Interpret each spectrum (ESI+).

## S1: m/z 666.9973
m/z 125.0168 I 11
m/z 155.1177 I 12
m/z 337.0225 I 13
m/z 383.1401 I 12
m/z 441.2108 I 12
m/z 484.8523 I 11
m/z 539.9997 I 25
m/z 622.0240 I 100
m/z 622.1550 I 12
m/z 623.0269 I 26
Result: No confident match or formula. Observed at 17.6 min.

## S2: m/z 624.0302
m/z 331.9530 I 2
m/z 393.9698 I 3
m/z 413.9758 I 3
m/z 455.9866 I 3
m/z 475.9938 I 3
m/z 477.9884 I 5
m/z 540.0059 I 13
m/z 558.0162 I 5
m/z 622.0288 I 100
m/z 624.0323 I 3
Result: Reads as inorganic or metal-containing ion. Confidence 0.80. Observed at 11.8 min.

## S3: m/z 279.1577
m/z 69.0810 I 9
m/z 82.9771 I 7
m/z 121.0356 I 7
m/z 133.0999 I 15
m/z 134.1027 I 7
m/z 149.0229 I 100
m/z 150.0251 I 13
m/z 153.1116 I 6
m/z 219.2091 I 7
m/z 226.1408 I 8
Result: Ion C16H23O4+, likely [M+H]+ of C16H22O4; structure open. Likely class: Benzene and substituted derivatives. Confidence 0.80. Observed at 19.1 min.
Peaks:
- 133.0999 C10H13+
- 149.0229 C8H5O3+

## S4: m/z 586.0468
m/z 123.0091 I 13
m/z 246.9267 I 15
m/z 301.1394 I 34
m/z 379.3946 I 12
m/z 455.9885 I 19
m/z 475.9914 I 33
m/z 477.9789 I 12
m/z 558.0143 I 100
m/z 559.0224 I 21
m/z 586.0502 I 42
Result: Losses from the precursor: C2H4 to 558.0143. Observed at 18.9 min.

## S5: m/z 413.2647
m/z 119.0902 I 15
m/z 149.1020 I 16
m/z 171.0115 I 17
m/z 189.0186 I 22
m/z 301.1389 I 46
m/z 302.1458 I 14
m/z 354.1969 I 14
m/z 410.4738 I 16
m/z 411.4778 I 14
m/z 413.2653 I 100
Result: Ion formula C24H38NaO4+; adduct and structure open. A better scan would help confirm this. Observed at 15.1 min.

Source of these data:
Acquired on: maXis
Run type: blank
Project: Cave Bacteria Metabolic Profiling
